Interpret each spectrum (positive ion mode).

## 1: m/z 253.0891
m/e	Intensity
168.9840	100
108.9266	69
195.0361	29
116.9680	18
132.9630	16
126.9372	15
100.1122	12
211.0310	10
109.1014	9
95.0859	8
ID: Low-mass fragments fit 109.1014 C8H13+, 95.0859 C7H11+. It comes off at 1905 s.

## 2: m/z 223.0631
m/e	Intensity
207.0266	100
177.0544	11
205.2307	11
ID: Likely siloxane background ion. A better scan would help confirm this. Estimated probability 0.93. It comes off at 1910 s.

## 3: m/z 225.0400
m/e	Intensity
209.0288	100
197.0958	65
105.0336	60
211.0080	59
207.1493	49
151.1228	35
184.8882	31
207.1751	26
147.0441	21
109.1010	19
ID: Unknown. It comes off at 1913 s.

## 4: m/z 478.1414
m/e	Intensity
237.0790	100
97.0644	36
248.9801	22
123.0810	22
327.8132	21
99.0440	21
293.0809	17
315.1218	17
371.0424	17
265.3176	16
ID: Low-mass fragments fit 123.0810 C8H11O+, 99.0440 C5H7O2+. It comes off at 1941 s.

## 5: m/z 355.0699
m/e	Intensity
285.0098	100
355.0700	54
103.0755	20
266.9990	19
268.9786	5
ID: Likely siloxane background ion. Estimated probability 0.95. It comes off at 1945 s.

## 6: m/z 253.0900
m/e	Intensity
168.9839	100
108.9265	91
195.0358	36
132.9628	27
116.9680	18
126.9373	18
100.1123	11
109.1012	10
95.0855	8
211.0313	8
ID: Low-mass fragments fit 109.1012 C8H13+, 95.0855 C7H11+. It comes off at 1966 s.

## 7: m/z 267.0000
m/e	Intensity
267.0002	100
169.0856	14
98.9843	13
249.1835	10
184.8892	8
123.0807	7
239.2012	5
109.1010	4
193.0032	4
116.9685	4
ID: Not annotated. It comes off at 1968 s.

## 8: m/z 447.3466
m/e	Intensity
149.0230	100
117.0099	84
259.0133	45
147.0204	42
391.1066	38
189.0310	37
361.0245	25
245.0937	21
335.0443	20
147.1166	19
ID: Low-mass fragments fit 147.1166 C11H15+. It comes off at 1983 s.

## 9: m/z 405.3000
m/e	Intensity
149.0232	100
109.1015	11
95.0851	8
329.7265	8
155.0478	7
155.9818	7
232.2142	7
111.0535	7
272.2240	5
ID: Ion formula probably C25H41O4+. Likely class: Benzene and substituted derivatives. Estimated probability 0.69. It comes off at 1984 s.

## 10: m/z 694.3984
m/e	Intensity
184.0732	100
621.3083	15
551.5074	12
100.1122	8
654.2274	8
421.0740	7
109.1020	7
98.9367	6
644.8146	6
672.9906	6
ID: Low-mass fragments fit 109.1020 C8H13+, 100.1122 C6H14N+. Tentative formulas, best first: C37H60NO9S+ (score 0.18, explains 50%). It comes off at 2003 s.

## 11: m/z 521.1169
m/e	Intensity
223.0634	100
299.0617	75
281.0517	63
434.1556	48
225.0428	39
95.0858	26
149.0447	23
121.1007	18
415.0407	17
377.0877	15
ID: Low-mass fragments fit 121.1007 C9H13+, 95.0858 C7H11+. It comes off at 2045 s.

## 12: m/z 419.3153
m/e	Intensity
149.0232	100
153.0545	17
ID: Likely formula C26H42O4 ([M+H]+, ion C26H43O4+). Likely class: Benzene and substituted derivatives. Estimated probability 0.77. It comes off at 2047 s.
Possible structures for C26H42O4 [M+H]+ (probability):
  Diisononyl phthalate, CC(C)CCCCCCOC(=O)c1ccccc1C(=O)OCCCCCCC(C)C, p=0.14
  Dinonyl phthalate, CCCCCCCCCOC(=O)c1ccccc1C(=O)OCCCCCCCCC, p=0.07
  Octyl decyl phthalate, CCCCCCCCCCOC(=O)c1ccccc1C(=O)OCCCCCCCC, p=0.07
  bis(2-ethylheptyl) benzene-1,2-dicarboxylate, CCCCCC(CC)COC(=O)c1ccccc1C(=O)OCC(CC)CCCCC, p=0.05
  other, p=0.67

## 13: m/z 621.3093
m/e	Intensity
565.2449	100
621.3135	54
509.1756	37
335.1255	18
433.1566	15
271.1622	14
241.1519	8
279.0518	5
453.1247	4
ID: Ion formula C33H51O7P2+; adduct and structure open. A better scan would help confirm this. It comes off at 2062 s.

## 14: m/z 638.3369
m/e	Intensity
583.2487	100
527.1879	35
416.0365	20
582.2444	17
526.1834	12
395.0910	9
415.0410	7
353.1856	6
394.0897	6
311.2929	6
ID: Ion formula probably C33H54NO7P2+. Another ion of the same compound would help confirm this. Much of the strong signal is not assigned to this ion. It comes off at 2065 s.

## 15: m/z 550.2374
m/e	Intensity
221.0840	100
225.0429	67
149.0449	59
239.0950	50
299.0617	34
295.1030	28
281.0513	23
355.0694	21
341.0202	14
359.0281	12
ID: No confident match or formula. It comes off at 2073 s.

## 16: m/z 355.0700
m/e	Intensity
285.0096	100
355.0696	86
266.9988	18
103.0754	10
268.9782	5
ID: Likely siloxane background ion. Estimated probability 0.95. It comes off at 2082 s.

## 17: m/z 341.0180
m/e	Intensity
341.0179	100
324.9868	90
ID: Tentative formulas, best first: C10H15O9P2+ (score 0.53, explains 79%). If right, neutral C10H14O9P2, [M+H]+. It comes off at 2082 s.

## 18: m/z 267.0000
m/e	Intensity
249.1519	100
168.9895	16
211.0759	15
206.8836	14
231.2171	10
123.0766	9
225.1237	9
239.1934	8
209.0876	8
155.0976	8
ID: Likely inorganic or metal-containing ion. A better scan would help confirm this. Estimated probability 0.78. It comes off at 2097 s.

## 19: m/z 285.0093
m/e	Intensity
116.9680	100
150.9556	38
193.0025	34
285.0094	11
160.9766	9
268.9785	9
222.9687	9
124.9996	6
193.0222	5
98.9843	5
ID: Likely inorganic or metal-containing ion. Estimated probability 0.80. It comes off at 2113 s.

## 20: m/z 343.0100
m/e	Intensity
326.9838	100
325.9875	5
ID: Likely inorganic or metal-containing ion. Estimated probability 0.80. It comes off at 2116 s.

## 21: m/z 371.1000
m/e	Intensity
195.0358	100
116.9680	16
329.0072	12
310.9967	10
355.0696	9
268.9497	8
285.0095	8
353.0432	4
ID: Likely siloxane background ion. A better scan would help confirm this. Estimated probability 0.92. It comes off at 2120 s.

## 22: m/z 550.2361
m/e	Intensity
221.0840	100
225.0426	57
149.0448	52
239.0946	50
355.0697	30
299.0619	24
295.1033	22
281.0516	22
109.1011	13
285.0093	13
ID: Low-mass fragments fit 109.1011 C8H13+. It comes off at 2135 s.

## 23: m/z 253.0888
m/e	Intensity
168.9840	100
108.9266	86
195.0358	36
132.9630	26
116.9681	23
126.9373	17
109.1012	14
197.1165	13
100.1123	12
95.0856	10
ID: Low-mass fragments fit 109.1012 C8H13+, 95.0856 C7H11+. It comes off at 2138 s.

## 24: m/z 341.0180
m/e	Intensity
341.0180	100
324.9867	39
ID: Tentative formulas, best first: C14H14ClN2O2S2+ (score 0.17, explains 60%). It comes off at 2149 s.

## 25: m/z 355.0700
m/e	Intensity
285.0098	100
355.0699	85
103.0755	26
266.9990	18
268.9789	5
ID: Likely siloxane background ion. Estimated probability 0.95. It comes off at 2153 s.

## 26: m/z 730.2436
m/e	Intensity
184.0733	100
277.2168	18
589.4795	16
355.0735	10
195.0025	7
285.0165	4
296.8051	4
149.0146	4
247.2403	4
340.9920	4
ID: Tentative formulas, best first: C30H46NNaO16P+ (score 0.33, explains 74%). It comes off at 2190 s.

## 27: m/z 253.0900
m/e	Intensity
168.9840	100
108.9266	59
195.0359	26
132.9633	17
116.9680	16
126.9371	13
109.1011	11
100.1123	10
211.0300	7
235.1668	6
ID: Low-mass fragments fit 109.1011 C8H13+. It comes off at 2201 s.

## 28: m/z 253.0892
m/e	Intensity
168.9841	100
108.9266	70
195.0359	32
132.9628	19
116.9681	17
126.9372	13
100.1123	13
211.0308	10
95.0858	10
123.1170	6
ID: Low-mass fragments fit 123.1170 C9H15+, 95.0858 C7H11+. It comes off at 2263 s.

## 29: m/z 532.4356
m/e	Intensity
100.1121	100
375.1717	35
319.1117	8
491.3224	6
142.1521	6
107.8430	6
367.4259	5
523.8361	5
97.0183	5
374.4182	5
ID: Ion formula probably C33H58NO4+. Estimated probability 0.61. It comes off at 2273 s.

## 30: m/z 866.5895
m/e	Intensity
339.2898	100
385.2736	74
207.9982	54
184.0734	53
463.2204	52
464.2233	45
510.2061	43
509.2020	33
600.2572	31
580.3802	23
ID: Ion formula probably C48H85NO10P+. Likely class: Glycerophospholipids. Estimated probability 0.74. It comes off at 2278 s.

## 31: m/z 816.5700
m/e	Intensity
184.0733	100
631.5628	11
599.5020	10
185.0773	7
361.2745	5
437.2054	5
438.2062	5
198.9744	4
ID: Probably PS 38:2, C44H82NO10P, as [M+H]+. Estimated probability 0.90. It comes off at 2284 s.

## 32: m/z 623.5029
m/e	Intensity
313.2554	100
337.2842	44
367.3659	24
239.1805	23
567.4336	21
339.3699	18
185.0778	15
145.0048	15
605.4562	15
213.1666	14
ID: Ion formula C41H67O4+; adduct and structure open. A better scan would help confirm this. Much of the strong signal is not assigned to this ion. It comes off at 2298 s.

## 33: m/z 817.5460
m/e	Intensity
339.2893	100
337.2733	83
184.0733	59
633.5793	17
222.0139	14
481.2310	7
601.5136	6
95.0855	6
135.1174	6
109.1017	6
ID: Low-mass fragments fit 135.1174 C10H15+, 109.1017 C8H13+, 95.0855 C7H11+. It comes off at 2311 s.

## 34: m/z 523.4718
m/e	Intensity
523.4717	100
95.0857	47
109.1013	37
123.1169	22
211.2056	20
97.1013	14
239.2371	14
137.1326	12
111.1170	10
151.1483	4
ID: Ion formula probably C33H63O4+. It comes off at 2314 s.

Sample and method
Species: Mus musculus
MS platform: LTQ Orbitrap Velos
Study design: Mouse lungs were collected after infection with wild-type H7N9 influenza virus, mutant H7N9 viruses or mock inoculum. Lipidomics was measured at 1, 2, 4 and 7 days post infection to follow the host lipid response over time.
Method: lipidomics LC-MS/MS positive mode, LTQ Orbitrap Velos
Material: lung
Time: 7 days
Study: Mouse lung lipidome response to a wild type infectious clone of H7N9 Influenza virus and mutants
Keywords: omics, lipidomics, H7N9
Repository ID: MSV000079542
